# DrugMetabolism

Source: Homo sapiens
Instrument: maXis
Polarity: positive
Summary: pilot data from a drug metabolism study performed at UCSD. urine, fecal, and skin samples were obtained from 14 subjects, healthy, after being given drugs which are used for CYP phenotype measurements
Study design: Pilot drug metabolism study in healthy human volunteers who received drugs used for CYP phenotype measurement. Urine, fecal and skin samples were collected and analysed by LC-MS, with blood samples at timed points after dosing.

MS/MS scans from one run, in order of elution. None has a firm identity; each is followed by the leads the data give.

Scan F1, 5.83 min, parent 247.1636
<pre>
124.086(100) C6H10N3+ (loss of C6H9N3)
148.083(6)
184.890(6)
189.110(8)
190.119(4)
202.082(5)
204.127(6)
205.104(6)
206.139(16) C10H16N5+ (loss of C2H3N)
221.149(22) C10H17N6+ (loss of C2H2)
221.921(5)
</pre>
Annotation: Tentative composition C12H19N6+. This scan alone may not settle the call.

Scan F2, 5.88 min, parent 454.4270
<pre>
80.945(4)
85.099(7)
99.117(6) C7H15+
110.959(5)
149.093(5)
156.991(5)
160.993(5)
166.124(36)
167.130(12)
167.810(4)
184.131(27) C10H18NO2+
240.097(7)
270.317(56) C18H40N+ (loss of C10H16O3)
271.315(5)
278.880(7)
284.808(5)
301.101(4)
301.139(6)
339.777(5)
380.817(7)
389.791(6)
408.420(11) C27H54NO+ (loss of CH2O2)
408.881(5)
413.174(5)
413.267(10)
415.268(5)
417.383(7)
428.282(4)
436.184(5)
436.315(6)
436.355(4)
436.417(100) C28H54NO2+ (loss of H2O)
437.410(39)
438.428(7)
452.319(6)
454.428(57) precursor
</pre>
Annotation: Tentative composition C28H56NO3+.

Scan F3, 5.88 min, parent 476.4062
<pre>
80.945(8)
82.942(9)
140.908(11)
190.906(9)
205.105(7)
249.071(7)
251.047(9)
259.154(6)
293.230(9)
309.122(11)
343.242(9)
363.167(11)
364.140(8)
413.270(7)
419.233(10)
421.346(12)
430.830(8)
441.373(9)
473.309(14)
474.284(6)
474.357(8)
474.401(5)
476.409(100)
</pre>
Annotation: The ion is C28H55NNaO3+. Another ion of the same compound would help confirm this.

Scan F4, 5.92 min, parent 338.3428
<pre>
81.069(3) C6H9+
83.084(2) C6H11+
86.059(2) C4H8NO+
95.085(1) C7H11+
97.100(7) C7H13+
100.076(4) C5H10NO+
109.102(4) C8H13+
111.080(3) C7H11O+
111.117(3) C8H15+
114.092(3) C6H12NO+
121.102(4) C9H13+
123.117(3) C9H15+
125.096(2) C8H13O+
125.132(2) C9H17+
128.108(3) C7H14NO+
135.119(3)
139.113(2)
142.123(4) C8H16NO+ (loss of C14H28)
149.132(3) C11H17+ (loss of C11H27NO)
156.141(2)
163.149(2) C12H19+ (loss of C10H25NO)
170.156(5)
184.171(2)
198.186(3) C12H24NO+ (loss of C10H20)
209.195(2)
212.202(2)
223.210(2)
226.216(2) C14H28NO+ (loss of C8H16)
240.236(2)
254.247(2) C16H32NO+ (loss of C6H12)
268.265(2) C17H34NO+ (loss of C5H10)
303.305(9) C22H39+ (loss of H2O + NH3)
304.310(3)
321.317(20)
322.320(5)
338.344(100) precursor
</pre>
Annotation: A weak lead: FA 22:1 amide, C22H43NO, [M+H]+.

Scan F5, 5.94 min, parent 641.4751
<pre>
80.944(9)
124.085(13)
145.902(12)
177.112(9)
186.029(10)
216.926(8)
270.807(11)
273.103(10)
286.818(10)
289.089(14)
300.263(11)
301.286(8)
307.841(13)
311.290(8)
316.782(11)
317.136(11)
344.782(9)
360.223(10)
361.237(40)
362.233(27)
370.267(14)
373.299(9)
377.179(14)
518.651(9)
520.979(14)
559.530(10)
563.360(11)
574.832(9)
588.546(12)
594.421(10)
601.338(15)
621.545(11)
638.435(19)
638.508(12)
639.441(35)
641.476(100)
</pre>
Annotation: Tentative composition C40H65O6+. This scan alone may not settle the call. Much of the strong signal is not assigned to this ion.

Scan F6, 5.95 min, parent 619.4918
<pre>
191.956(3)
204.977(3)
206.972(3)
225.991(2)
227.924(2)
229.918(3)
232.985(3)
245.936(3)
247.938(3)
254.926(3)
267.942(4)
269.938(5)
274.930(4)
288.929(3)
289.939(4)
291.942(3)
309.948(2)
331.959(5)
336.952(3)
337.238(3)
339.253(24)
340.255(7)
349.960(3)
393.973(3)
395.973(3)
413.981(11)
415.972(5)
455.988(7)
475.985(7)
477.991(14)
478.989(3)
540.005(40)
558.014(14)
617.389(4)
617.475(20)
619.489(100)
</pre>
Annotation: Tentative composition C38H67O6+. This scan alone may not settle the call.

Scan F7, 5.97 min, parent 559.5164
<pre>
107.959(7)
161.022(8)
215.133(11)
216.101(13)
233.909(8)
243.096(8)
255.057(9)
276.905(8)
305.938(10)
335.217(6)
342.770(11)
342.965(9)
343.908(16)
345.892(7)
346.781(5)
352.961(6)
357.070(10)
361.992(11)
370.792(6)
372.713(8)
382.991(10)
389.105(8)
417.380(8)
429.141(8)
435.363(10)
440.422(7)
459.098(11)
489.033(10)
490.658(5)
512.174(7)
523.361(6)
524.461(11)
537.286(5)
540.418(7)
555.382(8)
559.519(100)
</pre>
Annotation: The ion is C34H68N2NaO2+. Another ion of the same compound would help confirm this.

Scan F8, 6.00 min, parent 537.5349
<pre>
90.973(5)
101.090(4)
183.076(4)
184.888(6)
208.892(4)
237.144(4)
254.248(4)
256.823(4)
263.283(4)
281.299(38)
282.280(100) C18H36NO+
283.282(13)
286.843(4)
299.304(54) C18H39N2O+
300.309(13)
302.813(4)
317.209(5)
426.791(4)
429.103(6)
431.184(5)
457.873(3)
476.808(4)
478.184(4)
489.065(3)
489.811(4)
490.313(4)
501.471(3)
504.441(4)
519.519(3)
534.342(4)
534.467(4)
535.428(7)
535.482(4)
537.535(79) precursor
</pre>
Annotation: Tentatively N-[2-(hexadecanoylamino)ethyl]hexadecanamide, CCCCCCCCCCCCCCCC(=O)NCCNC(=O)CCCCCCCCCCCCCCC or a related isomer (C34H68N2O2, [M+H]+). This scan alone may not settle the call.
Ranked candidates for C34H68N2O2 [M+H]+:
N-[2-(hexadecanoylamino)ethyl]hexadecanamide, CCCCCCCCCCCCCCCC(=O)NCCNC(=O)CCCCCCCCCCCCCCC (0.63)
none of these (0.37)
